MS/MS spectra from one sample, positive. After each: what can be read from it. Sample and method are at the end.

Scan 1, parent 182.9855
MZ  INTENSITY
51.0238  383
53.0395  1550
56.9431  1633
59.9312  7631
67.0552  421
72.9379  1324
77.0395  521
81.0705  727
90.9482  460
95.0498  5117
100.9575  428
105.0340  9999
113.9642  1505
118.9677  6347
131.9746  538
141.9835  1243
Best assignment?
Reads as inorganic or metal-containing ion. A better scan would help confirm this. RT 8.1 min. CE 60.

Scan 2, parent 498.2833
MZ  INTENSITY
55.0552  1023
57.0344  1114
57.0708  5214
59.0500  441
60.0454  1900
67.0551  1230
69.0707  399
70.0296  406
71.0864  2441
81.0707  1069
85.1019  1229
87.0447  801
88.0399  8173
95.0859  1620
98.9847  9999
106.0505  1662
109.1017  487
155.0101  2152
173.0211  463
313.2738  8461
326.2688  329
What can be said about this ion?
A weak lead: LPS 16:0, C22H44NO9P, [M+H]+. RT 8.1 min. CE 60.
Fragment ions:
  55.0552 C4H7+
  57.0344 C3H5O+
  57.0708 C4H9+
  59.0500 C3H7O+
  60.0454 C2H6NO+
  67.0551 C5H7+
  70.0296 C3H4NO+
  71.0864 C5H11+
  81.0707 C6H9+
  85.1019 C6H13+
  87.0447 C4H7O2+
  88.0399 C3H6NO2+
  95.0859 C7H11+
  98.9847 H4O4P+
  106.0505 C3H8NO3+
  109.1017 C8H13+
  173.0211 C3H10O6P+

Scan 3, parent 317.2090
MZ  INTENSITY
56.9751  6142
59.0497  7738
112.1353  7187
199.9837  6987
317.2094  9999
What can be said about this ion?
Ion formula C18H30NaO3+; adduct and structure open. This ion alone may not settle the call. Some main peaks are unassigned, so the spectrum may be mixed. RT 8.1 min. CE 60.

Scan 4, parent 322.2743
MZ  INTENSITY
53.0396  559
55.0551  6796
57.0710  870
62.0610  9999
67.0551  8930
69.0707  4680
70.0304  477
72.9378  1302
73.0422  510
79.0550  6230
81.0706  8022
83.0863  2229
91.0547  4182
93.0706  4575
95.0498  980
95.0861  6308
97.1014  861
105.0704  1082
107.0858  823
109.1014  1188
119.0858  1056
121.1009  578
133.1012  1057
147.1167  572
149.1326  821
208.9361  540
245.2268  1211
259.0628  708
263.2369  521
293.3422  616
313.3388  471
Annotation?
A weak lead: NAE 18:3, C20H35NO2, [M+H]+. RT 8.1 min. CE 60.
Fragment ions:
  53.0396 C4H5+
  55.0551 C4H7+
  57.0710 C4H9+
  62.0610 C2H8NO+
  67.0551 C5H7+
  69.0707 C5H9+
  79.0550 C6H7+
  81.0706 C6H9+
  83.0863 C6H11+
  91.0547 C7H7+
  93.0706 C7H9+
  95.0498 C6H7O+
  95.0861 C7H11+
  97.1014 C7H13+
  105.0704 C8H9+
  107.0858 C8H11+
  109.1014 C8H13+
  119.0858 C9H11+
  121.1009 C9H13+
  133.1012 C10H13+
  147.1167 C11H15+
  149.1326 C11H17+
  245.2268 C18H29+

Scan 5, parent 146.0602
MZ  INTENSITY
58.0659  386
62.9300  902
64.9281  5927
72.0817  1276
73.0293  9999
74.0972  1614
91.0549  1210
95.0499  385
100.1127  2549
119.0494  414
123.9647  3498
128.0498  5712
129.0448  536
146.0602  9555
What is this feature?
Ion formula C9H8NO+; adduct and structure open. Some main peaks are unassigned, so the spectrum may be mixed. RT 8.3 min. CE 60.

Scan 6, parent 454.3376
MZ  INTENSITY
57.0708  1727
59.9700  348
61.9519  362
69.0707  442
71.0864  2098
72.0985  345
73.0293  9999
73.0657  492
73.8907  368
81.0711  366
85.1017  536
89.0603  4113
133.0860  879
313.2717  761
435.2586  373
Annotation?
Tentative composition C22H48NO8+. RT 8.3 min. CE 60.
Fragment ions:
  57.0708 C4H9+
  69.0707 C5H9+
  71.0864 C5H11+
  73.0293 C3H5O2+
  73.0657 C4H9O+
  85.1017 C6H13+
  89.0603 C4H9O2+
  133.0860 C6H13O3+

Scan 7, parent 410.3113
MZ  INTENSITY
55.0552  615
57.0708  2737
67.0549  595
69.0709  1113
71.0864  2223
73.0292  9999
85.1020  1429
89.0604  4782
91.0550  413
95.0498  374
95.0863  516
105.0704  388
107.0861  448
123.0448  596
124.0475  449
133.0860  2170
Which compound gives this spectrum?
Tentative composition C20H44NO7+. RT 8.4 min. CE 60.
Fragment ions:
  55.0552 C4H7+
  57.0708 C4H9+
  67.0549 C5H7+
  69.0709 C5H9+
  71.0864 C5H11+
  73.0292 C3H5O2+
  85.1020 C6H13+
  89.0604 C4H9O2+
  91.0550 C7H7+
  95.0863 C7H11+
  107.0861 C8H11+
  123.0448 C7H7O2+
  133.0860 C6H13O3+

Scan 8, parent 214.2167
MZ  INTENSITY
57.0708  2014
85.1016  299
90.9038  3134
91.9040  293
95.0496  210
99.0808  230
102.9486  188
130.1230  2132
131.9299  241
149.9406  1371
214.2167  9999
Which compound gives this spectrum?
C13H28NO+; most likely C13H27NO as [M+H]+. No structure assigned. RT 8.4 min. CE 60.

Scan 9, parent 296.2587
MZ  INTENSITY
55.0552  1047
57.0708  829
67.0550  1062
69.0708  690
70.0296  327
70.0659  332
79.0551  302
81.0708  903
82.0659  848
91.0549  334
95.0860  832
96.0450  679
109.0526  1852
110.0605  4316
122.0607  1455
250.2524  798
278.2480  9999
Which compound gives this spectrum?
Ion formula C18H34NO2+; adduct and structure open. RT 8.5 min. CE 60.

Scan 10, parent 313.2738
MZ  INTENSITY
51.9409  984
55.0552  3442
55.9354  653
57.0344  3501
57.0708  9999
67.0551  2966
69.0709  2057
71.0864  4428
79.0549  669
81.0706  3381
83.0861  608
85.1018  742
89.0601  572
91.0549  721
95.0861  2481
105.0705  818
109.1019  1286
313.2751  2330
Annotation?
Probably MG 16:0, C19H38O4, as [M+H-H2O]+. RT 8.5 min. CE 60.
Fragment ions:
  55.0552 C4H7+
  57.0344 C3H5O+
  57.0708 C4H9+
  67.0551 C5H7+
  69.0709 C5H9+
  71.0864 C5H11+
  79.0549 C6H7+
  81.0706 C6H9+
  83.0861 C6H11+
  85.1018 C6H13+
  91.0549 C7H7+
  95.0861 C7H11+
  105.0705 C8H9+
  109.1019 C8H13+
  313.2751 C19H37O3+ (precursor)

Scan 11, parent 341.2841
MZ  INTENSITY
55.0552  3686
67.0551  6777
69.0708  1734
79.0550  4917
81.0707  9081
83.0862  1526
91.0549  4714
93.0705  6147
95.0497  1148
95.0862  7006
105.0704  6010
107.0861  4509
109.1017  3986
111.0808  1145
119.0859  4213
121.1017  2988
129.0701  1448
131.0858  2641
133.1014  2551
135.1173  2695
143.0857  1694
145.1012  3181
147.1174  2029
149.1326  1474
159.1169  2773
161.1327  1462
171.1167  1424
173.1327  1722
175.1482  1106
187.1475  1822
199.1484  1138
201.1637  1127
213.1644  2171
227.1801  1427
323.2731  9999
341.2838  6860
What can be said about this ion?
Ion formula C24H37O+; adduct and structure open. RT 8.7 min. CE 60.
Fragment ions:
  55.0552 C4H7+
  67.0551 C5H7+
  69.0708 C5H9+
  79.0550 C6H7+
  81.0707 C6H9+
  83.0862 C6H11+
  91.0549 C7H7+
  93.0705 C7H9+
  95.0497 C6H7O+
  95.0862 C7H11+
  105.0704 C8H9+
  107.0861 C8H11+
  109.1017 C8H13+
  111.0808 C7H11O+
  119.0859 C9H11+
  121.1017 C9H13+
  129.0701 C10H9+
  131.0858 C10H11+
  133.1014 C10H13+
  135.1173 C10H15+
  143.0857 C11H11+
  145.1012 C11H13+
  147.1174 C11H15+
  149.1326 C11H17+
  159.1169 C12H15+
  161.1327 C12H17+
  173.1327 C13H17+
  175.1482 C13H19+
  199.1484 C15H19+
  213.1644 C16H21+
  227.1801 C17H23+
  341.2838 C24H37O+ (precursor)

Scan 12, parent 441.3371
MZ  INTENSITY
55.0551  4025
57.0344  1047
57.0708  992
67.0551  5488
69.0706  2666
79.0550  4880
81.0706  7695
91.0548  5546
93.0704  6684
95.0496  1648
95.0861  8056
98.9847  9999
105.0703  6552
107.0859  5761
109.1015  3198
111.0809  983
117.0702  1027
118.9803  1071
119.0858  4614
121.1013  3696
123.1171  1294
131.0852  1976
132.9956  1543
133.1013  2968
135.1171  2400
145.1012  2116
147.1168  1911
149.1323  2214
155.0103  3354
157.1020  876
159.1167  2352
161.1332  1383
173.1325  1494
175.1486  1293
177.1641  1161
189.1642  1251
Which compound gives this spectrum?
Ion formula C29H45O3+; adduct and structure open. A better scan would help confirm this. The spectrum may be mixed. RT 8.7 min. CE 60.
Fragment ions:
  55.0551 C4H7+
  57.0344 C3H5O+
  57.0708 C4H9+
  67.0551 C5H7+
  69.0706 C5H9+
  79.0550 C6H7+
  81.0706 C6H9+
  91.0548 C7H7+
  93.0704 C7H9+
  95.0496 C6H7O+
  95.0861 C7H11+
  105.0703 C8H9+
  107.0859 C8H11+
  109.1015 C8H13+
  111.0809 C7H11O+
  117.0702 C9H9+
  119.0858 C9H11+
  121.1013 C9H13+
  123.1171 C9H15+
  133.1013 C10H13+
  135.1171 C10H15+
  145.1012 C11H13+
  147.1168 C11H15+
  149.1323 C11H17+
  157.1020 C12H13+
  161.1332 C12H17+
  173.1325 C13H17+
  175.1486 C13H19+
  177.1641 C13H21+
  189.1642 C14H21+

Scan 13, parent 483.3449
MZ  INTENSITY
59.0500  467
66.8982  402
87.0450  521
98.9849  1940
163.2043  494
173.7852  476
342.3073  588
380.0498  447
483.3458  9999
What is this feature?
By mass alone: 87.0450 C4H7O2+. Candidate ion formulas, none certain: C24H52O7P+ (score 0.45, explains 46%). RT 8.7 min. CE 60.

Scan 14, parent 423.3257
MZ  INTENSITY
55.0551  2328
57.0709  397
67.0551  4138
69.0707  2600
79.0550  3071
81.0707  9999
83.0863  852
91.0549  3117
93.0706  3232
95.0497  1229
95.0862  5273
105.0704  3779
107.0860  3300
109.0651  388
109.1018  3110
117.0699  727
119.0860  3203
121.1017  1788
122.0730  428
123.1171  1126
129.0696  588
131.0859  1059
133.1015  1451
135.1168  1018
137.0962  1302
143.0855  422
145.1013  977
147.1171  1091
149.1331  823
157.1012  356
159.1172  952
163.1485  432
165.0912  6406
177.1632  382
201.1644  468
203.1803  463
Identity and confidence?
Ion formula C29H43O2+; adduct and structure open. Likely class: Prenol lipids. RT 8.8 min. CE 60.
Structure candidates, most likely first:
  Vatiquinone, CC(C)=CCCC(C)=CCCC(C)=CCCC(C)(O)CCC1=C(C)C(=O)C(C)=C(C)C1=O as [M+H-H2O]+, p=30%
  CC(C)=CCCC(C)=CC=CC(C)=CCCC1(C)CCc2c(C)c(O)c(C)c(C)c2O1 as [M+H]+, p=30%
  CC(C=CC1C(C)CCCC1(C)C)=CC=CC1(C)CCc2c(C)c(O)c(C)c(C)c2O1 as [M+H]+, p=12%
  none of these, p=28%
Fragment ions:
  55.0551 C4H7+
  67.0551 C5H7+
  69.0707 C5H9+
  79.0550 C6H7+
  81.0707 C6H9+
  83.0863 C6H11+
  91.0549 C7H7+
  93.0706 C7H9+
  95.0497 C6H7O+
  95.0862 C7H11+
  105.0704 C8H9+
  107.0860 C8H11+
  109.1018 C8H13+
  117.0699 C9H9+
  119.0860 C9H11+
  121.1017 C9H13+
  123.1171 C9H15+
  129.0696 C10H9+
  131.0859 C10H11+
  133.1015 C10H13+
  135.1168 C10H15+
  137.0962 C9H13O+
  143.0855 C11H11+
  145.1013 C11H13+
  147.1171 C11H15+
  149.1331 C11H17+
  159.1172 C12H15+
  163.1485 C12H19+
  165.0912 C10H13O2+
  201.1644 C15H21+
  203.1803 C15H23+

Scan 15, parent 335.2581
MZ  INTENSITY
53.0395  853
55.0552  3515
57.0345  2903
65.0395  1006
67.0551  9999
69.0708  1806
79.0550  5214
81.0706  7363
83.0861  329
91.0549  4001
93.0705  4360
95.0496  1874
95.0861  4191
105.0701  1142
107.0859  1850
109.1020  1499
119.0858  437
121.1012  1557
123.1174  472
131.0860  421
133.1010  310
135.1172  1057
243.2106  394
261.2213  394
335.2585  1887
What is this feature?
A weak lead: MG 18:3, C21H36O4, [M+H-H2O]+. RT 8.8 min. CE 60.
Fragment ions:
  53.0395 C4H5+
  55.0552 C4H7+
  57.0345 C3H5O+
  65.0395 C5H5+
  67.0551 C5H7+
  69.0708 C5H9+
  79.0550 C6H7+
  81.0706 C6H9+
  91.0549 C7H7+
  93.0705 C7H9+
  95.0496 C6H7O+
  95.0861 C7H11+
  105.0701 C8H9+
  107.0859 C8H11+
  109.1020 C8H13+
  119.0858 C9H11+
  121.1012 C9H13+
  123.1174 C9H15+
  131.0860 C10H11+
  135.1172 C10H15+
  335.2585 C21H35O3+ (precursor)

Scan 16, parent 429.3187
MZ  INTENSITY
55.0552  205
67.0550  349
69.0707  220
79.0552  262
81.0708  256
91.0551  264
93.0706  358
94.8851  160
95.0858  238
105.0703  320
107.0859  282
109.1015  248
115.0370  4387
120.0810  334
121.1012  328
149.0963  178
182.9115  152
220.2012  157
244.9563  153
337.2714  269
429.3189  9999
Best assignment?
C22H46NaO6+; most likely C22H46O6 as [M+Na]+. No structure assigned. RT 8.9 min. CE 60.
Fragment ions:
  55.0552 C4H7+
  67.0550 C5H7+
  69.0707 C5H9+
  79.0552 C6H7+
  81.0708 C6H9+
  91.0551 C7H7+
  93.0706 C7H9+
  95.0858 C7H11+
  105.0703 C8H9+
  107.0859 C8H11+
  109.1015 C8H13+
  115.0370 C3H8NaO3+
  121.1012 C9H13+
  149.0963 C10H13O+
  429.3189 C22H46NaO6+ (precursor)

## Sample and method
MS platform: Thermo Q Exactive Orbitrap
Sample metadata: run type: pooled QC; chromatography: Reversed phase; ACQUITY UPLC HSS T3 (100 x 2.1mm, 1.8um); duration: 2 weeks; material: Feces
Dataset: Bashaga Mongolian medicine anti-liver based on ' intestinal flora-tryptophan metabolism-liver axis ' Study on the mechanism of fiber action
